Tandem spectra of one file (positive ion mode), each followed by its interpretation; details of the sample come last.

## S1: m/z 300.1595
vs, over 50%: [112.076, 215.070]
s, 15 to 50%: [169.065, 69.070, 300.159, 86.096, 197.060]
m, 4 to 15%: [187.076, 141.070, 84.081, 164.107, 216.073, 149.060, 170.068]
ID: [M+H]+ of C18H21NO3; best candidate, uncertain: O=C(C=CC=CC=Cc1ccc(O)c(O)c1)N1CCCCC1. (p = 0.56). tR 4.2 min.
Chance of each structure for C18H21NO3 [M+H]+: O=C(C=CC=CC=Cc1ccc(O)c(O)c1)N1CCCCC1: 0.56; none of these: 0.44
Peaks: 69.070: C5H9+; 84.081: C5H10N+; 86.096: C5H12N+; 112.076: C6H10NO+ (C12H12O2 lost); 141.070: C11H9+ (C7H13NO3 lost); 149.060: C9H9O2+ (C9H13NO lost); 164.107: C10H14NO+ (C8H8O2 lost); 169.065: C12H9O+ (C6H13NO2 lost); 187.076: C12H11O2+ (C6H11NO lost); 197.060: C13H9O2+ (C5H13NO lost); 215.070: C13H11O3+ (C5H11N lost); 300.159: C18H22NO3+ (precursor)

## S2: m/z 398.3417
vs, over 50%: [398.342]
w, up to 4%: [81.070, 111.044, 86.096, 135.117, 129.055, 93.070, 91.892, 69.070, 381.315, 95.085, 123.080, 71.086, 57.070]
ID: Tentative composition C27H44NO+. (p = 0.79). tR 4.2 min.
Chance of each structure for C27H43NO [M+H]+: CC(C)CCCC(C)C1CCC2C3NC(=O)C=C4C=CCCC4(C)C3CCC12C: 0.08; CC(CCCC(C)(C)N)C1CCC2C3C(=O)C=C4C=CCCC4(C)C3CCC12C: 0.07; CC(C)CCCC(C)C1CCC2C3C=CC4=CC(=NO)CCC4(C)C3CCC12C: 0.07; CC(CCCC(C)(C)N)C1CCC2C3C=CC4=CC(=O)CCC4(C)C3CCC12C: 0.04; none of these: 0.74
Peaks: 57.070: C4H9+; 69.070: C5H9+; 71.086: C5H11+; 81.070: C6H9+; 86.096: C5H12N+; 93.070: C7H9+; 95.085: C7H11+; 123.080: C8H11O+; 135.117: C10H15+; 381.315: C27H41O+ (NH3 lost); 398.342: C27H44NO+ (precursor)

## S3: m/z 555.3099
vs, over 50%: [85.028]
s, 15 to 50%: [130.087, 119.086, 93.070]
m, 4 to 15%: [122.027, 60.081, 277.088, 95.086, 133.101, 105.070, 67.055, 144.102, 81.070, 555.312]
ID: Candidate ion formulas, none certain: C28H47N2O7S+ (93% of fragment height). Assuming C28H47N2O7S+: fragments: 144.102 C7H14NO2+, 133.101 C10H13+, 130.087 C6H12NO2+, 122.027 C3H8NO2S+, 119.086 C9H11+, 105.070 C8H9+, 95.086 C7H11+, 93.070 C7H9+, 85.028 C4H5O2+, 81.070 C6H9+, 67.055 C5H7+, 60.081 C3H10N+. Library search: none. tR 4.3 min.

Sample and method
Sample origin: Homo sapiens
Instrument: Q Exactive
Preparation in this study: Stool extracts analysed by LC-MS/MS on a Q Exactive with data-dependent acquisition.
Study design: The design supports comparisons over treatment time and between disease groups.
Material: feces
Time: week 14
Clinical group: ulcerative colitis
Dataset: Untargeted Metabolomics Samples UCSD
Tags: untargeted metabolomics, LCMS
